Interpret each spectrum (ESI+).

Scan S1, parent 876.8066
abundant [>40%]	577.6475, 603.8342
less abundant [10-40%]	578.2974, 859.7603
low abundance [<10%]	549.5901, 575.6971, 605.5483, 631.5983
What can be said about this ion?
Best ion formula, uncertain: C55H106NO6+. This scan alone may not settle the call. Much of the strong signal is not assigned to this ion. Eluted at 1692 s.

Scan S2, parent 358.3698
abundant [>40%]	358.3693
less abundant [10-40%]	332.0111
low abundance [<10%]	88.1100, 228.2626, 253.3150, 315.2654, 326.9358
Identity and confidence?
Best ion formula, uncertain: C22H48NO2+. Eluted at 1692 s.

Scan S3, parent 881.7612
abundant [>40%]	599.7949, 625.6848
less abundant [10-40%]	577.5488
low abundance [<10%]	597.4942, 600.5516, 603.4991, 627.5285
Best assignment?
The ion is C55H102NaO6+. This scan alone may not settle the call. Eluted at 1694 s.

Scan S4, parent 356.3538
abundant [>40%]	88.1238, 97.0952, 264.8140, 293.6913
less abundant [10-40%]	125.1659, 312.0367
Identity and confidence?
Best ion formula, uncertain: C22H46NO2+. Eluted at 1699 s.

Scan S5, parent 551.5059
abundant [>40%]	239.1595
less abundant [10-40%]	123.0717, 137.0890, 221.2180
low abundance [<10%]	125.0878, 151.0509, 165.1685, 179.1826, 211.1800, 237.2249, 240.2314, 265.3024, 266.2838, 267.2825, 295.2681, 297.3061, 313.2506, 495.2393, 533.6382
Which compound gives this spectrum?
The ion is C35H67O4+. This scan alone may not settle the call. Much of the strong signal is not assigned to this ion. Eluted at 1699 s.

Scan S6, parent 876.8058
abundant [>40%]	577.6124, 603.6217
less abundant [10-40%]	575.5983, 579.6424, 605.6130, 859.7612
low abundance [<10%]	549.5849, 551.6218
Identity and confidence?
The ion is C55H106NO6+. This scan alone may not settle the call. Eluted at 1702 s.

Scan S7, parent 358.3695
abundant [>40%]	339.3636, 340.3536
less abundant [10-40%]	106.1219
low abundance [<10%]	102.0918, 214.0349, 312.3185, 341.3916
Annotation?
Best ion formula, uncertain: C22H48NO2+. This scan alone may not settle the call. Eluted at 1704 s.

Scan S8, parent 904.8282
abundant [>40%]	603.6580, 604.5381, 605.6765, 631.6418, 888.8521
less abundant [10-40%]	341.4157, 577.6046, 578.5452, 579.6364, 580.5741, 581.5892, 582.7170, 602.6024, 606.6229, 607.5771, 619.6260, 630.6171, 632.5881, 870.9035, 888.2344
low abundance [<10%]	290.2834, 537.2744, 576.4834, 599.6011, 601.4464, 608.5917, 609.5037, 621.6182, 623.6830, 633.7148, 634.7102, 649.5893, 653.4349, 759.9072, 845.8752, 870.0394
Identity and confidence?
The ion is C57H108NO6+. The selected precursor is its M+2 isotope peak. Eluted at 1706 s.

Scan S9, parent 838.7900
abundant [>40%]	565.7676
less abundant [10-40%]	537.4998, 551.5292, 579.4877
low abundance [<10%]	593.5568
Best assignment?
Best ion formula, uncertain: C52H104NO6+. Eluted at 1706 s.

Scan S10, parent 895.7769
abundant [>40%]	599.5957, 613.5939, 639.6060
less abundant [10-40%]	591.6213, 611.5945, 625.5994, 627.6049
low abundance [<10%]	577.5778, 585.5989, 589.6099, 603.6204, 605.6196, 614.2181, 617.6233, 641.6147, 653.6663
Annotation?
The ion is C56H104NaO6+. This scan alone may not settle the call. Eluted at 1709 s.

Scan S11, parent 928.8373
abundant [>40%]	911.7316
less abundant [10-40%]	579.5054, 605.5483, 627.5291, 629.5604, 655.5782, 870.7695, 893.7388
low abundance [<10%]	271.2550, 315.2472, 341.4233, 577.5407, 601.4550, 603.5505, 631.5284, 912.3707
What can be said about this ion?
The ion is C59H110NO6+. Eluted at 1710 s.

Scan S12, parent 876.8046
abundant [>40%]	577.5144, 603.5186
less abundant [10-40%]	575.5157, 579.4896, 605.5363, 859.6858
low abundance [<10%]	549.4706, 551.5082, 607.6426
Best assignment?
Best ion formula, uncertain: C55H106NO6+. Eluted at 1712 s.

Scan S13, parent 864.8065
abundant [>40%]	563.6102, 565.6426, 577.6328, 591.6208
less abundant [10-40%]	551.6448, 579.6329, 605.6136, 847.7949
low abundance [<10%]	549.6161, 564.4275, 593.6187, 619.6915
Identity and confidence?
Best ion formula, uncertain: C54H106NO6+. This scan alone may not settle the call. Eluted at 1713 s.

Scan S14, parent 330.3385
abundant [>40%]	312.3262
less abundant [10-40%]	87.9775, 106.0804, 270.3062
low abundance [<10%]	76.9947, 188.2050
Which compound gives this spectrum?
Best ion formula, uncertain: C20H44NO2+. Eluted at 1713 s.

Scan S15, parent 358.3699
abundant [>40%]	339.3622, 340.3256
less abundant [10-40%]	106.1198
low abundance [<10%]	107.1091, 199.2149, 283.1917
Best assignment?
Best ion formula, uncertain: C22H48NO2+. Eluted at 1714 s.

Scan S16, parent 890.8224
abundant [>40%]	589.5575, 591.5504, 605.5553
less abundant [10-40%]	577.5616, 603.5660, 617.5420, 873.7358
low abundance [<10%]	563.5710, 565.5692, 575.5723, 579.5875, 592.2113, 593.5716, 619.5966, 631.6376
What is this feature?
The ion is C56H108NO6+. Eluted at 1715 s.

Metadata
Organism: Homo sapiens
Instrument: LTQ Orbitrap Velos
Run details: time: 48 h; strain: HEK293T; material: cells; treatment: viral protein NSP5 plasmid
Study: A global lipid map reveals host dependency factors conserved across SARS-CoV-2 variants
